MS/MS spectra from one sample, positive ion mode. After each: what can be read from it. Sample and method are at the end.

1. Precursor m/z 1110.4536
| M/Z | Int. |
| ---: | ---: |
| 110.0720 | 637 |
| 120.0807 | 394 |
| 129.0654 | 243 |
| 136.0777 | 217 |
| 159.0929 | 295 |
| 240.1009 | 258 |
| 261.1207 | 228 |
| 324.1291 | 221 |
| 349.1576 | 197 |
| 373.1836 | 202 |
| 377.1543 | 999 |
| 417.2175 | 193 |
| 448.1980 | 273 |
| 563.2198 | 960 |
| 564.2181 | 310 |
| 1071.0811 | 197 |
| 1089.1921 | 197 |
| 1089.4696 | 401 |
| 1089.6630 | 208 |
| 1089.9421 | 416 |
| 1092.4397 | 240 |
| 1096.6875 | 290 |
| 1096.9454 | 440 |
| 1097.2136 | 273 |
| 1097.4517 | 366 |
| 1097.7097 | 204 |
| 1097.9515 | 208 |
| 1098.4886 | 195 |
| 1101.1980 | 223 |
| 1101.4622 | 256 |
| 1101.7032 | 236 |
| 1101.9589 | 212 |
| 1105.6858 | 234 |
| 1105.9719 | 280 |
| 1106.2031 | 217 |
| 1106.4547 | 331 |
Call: Neutral losses: H2O to 1092.4397. By mass alone: 129.0654 C5H9N2O2+, 120.0807 C8H10N+. Possible markers: 120.0807 (phenylalanine immonium). RT 5.4 min.

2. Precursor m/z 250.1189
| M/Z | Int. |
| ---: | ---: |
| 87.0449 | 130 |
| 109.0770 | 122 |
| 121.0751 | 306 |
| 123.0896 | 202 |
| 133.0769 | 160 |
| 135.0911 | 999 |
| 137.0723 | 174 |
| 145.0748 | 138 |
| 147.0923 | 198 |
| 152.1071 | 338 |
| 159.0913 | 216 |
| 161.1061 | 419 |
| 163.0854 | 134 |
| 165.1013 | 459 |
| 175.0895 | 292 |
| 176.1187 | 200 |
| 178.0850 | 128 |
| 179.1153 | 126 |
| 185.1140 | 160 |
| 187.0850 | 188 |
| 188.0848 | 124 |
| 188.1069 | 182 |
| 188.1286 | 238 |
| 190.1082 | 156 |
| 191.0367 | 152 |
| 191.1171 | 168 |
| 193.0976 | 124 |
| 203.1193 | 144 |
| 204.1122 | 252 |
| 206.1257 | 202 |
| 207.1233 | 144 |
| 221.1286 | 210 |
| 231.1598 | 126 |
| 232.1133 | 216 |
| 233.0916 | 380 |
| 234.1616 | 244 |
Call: Assigned ions: 233.0916 C12H13N2O3+, 204.1122 C11H14N3O+, 165.1013 C9H13N2O+, 152.1071 C9H14NO+, 135.0911 C8H11N2+, 121.0751 C7H9N2+. Likely formula C12H15N3O3 ([M+H]+, ion C12H16N3O3+). Confidence 0.83. RT 2.5 min.

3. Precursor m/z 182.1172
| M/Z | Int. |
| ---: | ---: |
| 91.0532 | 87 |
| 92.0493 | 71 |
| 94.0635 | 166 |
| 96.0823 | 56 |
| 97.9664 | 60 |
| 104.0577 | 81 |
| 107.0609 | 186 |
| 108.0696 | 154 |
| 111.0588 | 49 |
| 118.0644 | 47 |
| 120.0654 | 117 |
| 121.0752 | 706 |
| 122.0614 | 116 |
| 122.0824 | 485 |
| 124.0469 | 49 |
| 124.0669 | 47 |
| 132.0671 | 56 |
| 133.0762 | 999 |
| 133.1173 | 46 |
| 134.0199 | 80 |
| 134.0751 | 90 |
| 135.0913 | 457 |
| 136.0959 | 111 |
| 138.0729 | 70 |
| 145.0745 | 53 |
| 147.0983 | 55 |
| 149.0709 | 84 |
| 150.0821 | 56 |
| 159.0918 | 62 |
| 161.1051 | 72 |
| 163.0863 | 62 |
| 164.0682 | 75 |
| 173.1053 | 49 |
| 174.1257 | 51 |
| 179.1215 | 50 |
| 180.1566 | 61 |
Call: Fragment formulas: 118.0644 C8H8N+, 92.0493 C6H6N+, 91.0532 C7H7+. Best ion formula, uncertain: C10H16NO2+. Much of the strong signal is not assigned to this ion. RT 3.8 min.

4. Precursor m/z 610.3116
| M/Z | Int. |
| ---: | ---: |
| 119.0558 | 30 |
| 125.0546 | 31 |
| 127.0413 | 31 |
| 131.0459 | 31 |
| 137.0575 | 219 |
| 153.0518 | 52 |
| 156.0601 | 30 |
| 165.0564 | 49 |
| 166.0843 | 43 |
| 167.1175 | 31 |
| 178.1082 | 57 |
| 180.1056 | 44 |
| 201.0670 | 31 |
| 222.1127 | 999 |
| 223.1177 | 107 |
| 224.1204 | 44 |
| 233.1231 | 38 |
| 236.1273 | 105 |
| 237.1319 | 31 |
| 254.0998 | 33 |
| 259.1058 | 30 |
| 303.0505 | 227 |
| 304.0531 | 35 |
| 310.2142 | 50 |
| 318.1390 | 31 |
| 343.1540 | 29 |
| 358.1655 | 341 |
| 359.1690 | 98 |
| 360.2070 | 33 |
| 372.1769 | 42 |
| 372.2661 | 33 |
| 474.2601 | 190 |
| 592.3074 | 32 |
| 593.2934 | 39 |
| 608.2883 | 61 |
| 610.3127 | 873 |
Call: Fragments: 474.2601 C25H36N3O6+, 358.1655 C20H24NO5+, 303.0505 C15H11O7+, 236.1273 C13H18NO3+, 222.1127 C12H16NO3+, 178.1082 C7H16NO4+. Best ion formula, uncertain: C33H44N3O8+. Confidence 0.51. RT 5.0 min.

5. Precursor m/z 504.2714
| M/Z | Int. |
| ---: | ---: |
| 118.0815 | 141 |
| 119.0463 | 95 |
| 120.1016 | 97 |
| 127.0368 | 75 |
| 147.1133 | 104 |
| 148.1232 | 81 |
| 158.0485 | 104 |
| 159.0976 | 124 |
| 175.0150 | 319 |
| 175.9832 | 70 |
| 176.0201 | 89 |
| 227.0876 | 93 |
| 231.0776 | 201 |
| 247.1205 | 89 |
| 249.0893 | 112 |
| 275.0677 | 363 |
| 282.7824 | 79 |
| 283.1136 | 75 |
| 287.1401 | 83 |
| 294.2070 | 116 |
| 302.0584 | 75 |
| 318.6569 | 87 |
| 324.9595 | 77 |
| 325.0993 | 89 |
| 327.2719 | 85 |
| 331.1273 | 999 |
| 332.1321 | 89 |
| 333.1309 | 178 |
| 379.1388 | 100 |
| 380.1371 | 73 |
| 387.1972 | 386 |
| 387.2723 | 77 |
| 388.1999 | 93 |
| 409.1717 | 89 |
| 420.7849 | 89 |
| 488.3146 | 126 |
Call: Candidate ion formulas, none certain: C22H44NNaO8P+ (score 0.22, explains 83%). By mass alone: 120.1016 C5H14NO2+. RT 7.8 min.

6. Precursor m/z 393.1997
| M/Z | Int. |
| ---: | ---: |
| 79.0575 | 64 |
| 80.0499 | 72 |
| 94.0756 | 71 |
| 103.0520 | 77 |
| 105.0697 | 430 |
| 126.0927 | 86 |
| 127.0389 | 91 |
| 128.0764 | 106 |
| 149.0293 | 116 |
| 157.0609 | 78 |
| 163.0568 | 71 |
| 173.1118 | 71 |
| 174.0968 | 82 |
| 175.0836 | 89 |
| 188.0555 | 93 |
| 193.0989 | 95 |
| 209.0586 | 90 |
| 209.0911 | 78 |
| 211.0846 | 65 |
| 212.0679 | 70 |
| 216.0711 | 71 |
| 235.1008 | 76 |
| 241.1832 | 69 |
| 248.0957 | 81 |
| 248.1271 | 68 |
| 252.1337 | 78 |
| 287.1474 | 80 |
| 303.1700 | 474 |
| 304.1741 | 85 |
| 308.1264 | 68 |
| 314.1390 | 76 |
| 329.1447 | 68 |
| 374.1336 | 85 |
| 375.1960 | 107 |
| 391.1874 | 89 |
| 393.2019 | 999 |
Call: By mass alone: 105.0697 C8H9+, 80.0499 C5H6N+. RT 3.0 min.

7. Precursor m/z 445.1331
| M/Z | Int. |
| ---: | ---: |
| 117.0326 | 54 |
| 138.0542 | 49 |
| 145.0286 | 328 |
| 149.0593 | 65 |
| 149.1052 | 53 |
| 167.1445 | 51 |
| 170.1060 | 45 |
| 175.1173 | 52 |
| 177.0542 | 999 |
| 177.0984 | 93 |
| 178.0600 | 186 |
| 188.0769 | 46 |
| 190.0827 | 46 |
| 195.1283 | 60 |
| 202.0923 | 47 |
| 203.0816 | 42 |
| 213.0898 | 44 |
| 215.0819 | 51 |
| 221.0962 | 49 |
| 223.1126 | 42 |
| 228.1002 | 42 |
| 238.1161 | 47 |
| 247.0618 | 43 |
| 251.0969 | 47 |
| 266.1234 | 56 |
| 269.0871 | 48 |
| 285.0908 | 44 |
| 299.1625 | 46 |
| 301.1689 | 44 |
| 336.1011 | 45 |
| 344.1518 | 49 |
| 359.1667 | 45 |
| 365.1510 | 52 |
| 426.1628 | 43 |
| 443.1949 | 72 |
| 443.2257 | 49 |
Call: Likely formula C19H24O12 ([M+H]+, ion C19H25O12+). This scan alone may not settle the call. Confidence 0.79. RT 4.5 min.

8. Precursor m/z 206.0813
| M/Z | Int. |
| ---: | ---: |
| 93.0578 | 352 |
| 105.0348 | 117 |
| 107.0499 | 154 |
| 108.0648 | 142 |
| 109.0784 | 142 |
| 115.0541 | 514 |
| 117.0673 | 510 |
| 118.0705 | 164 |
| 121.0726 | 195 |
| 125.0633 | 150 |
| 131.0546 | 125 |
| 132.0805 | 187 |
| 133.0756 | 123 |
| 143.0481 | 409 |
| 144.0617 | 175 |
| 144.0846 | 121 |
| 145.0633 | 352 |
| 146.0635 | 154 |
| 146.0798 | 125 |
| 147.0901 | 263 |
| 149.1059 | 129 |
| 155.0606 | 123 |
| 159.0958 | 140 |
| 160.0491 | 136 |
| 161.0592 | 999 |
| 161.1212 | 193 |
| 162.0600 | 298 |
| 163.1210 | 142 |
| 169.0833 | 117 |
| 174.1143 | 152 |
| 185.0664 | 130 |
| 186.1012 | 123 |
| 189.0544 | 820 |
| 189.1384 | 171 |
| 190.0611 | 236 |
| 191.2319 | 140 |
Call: Peaks explained: 189.0544 C11H9O3+, 161.0592 C10H9O2+. Composition C11H12NO3+; not identified further. Much of the strong signal is not assigned to this ion. RT 4.1 min.

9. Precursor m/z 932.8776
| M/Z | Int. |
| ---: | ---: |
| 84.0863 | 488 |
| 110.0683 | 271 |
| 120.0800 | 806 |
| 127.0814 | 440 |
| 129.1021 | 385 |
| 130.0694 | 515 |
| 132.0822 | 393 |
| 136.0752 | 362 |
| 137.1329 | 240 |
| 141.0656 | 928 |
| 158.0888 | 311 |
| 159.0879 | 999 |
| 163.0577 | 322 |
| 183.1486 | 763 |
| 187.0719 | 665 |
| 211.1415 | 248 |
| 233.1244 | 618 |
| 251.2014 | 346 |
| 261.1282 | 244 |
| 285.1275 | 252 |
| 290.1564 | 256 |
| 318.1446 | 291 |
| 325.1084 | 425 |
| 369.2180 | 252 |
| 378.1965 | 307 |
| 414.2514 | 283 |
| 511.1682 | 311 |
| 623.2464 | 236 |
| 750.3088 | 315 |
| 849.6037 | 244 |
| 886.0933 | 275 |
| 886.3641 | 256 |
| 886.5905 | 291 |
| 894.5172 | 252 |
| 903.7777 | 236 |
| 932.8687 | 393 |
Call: By mass alone: 141.0656 C6H9N2O2+, 137.1329 C10H17+. RT 6.0 min.

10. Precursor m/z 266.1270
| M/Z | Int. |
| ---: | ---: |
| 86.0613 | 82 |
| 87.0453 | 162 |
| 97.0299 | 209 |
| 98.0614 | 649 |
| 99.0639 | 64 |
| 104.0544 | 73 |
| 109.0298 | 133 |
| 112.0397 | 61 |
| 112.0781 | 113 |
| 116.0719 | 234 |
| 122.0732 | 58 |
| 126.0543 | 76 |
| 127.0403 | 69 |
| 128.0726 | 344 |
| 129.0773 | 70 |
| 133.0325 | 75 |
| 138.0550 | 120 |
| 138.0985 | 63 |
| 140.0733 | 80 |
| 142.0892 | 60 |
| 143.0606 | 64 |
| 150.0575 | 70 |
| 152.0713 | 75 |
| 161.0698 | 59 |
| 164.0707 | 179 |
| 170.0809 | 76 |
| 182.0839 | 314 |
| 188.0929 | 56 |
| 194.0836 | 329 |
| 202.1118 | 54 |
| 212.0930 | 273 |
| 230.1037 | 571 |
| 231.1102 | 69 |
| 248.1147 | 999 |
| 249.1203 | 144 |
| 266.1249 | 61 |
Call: By mass alone: 87.0453 C4H7O2+, 86.0613 C4H8NO+. RT 0.3 min.

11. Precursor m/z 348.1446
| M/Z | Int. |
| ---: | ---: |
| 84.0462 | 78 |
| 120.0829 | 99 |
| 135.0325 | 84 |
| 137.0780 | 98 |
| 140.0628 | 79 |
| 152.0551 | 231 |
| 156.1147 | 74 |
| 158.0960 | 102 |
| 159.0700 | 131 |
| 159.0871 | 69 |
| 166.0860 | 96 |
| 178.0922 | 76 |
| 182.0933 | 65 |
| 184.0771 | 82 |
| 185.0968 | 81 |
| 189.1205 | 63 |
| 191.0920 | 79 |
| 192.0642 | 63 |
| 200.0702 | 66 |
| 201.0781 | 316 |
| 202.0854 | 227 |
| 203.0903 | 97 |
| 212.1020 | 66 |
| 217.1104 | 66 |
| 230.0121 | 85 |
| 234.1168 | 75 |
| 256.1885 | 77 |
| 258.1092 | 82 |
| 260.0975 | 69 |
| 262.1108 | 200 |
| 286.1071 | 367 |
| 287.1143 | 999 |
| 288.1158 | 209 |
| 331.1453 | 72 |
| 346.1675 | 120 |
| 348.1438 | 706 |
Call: Neutral losses: C6H10O4 to 202.0854. By mass alone: 158.0960 C11H12N+. RT 1.2 min.

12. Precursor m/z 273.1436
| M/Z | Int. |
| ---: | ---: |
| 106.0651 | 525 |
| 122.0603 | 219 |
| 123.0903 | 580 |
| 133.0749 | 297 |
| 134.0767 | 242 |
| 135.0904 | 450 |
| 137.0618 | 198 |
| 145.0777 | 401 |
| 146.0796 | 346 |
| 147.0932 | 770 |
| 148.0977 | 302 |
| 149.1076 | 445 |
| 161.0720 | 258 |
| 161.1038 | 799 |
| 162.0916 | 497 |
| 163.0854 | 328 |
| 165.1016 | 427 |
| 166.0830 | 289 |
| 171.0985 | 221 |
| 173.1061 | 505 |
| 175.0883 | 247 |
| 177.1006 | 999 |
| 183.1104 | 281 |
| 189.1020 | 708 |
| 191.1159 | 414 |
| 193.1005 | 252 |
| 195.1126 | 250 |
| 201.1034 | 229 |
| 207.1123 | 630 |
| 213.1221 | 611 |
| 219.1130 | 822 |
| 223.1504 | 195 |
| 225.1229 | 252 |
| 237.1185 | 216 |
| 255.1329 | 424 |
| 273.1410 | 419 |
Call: Peaks explained: 219.1130 C12H15N2O2+, 213.1221 C10H17N2O3+, 207.1123 C11H15N2O2+, 189.1020 C11H13N2O+, 173.1061 C11H13N2+, 106.0651 C7H8N+. Best ion formula, uncertain: C12H21N2O5+. Confidence 0.82. RT 2.8 min.

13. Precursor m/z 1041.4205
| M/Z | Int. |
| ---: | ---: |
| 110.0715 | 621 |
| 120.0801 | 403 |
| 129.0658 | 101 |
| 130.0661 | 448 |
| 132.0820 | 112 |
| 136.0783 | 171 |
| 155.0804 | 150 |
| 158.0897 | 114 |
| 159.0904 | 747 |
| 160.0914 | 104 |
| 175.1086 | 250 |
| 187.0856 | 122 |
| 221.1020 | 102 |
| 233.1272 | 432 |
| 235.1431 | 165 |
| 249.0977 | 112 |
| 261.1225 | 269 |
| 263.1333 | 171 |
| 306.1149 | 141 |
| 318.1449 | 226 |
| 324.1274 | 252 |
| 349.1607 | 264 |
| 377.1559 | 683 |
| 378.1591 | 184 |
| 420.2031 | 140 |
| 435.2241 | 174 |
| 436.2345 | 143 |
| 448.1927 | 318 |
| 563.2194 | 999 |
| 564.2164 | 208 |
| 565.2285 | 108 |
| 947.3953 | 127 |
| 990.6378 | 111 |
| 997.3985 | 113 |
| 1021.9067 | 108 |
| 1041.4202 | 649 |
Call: By mass alone: 132.0820 C9H10N+, 130.0661 C9H8N+. Possible markers: 130.0661 (indole methylene). RT 5.7 min.

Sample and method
Sample origin: Solanum tuberosum
Instrument: maXis Impact
This injection: flesh color: White; material: potato tuber; treatment: Fries; method: C18 reversed-phase, positive polarity, maXis Impact; strain: Russet Burbank
Project: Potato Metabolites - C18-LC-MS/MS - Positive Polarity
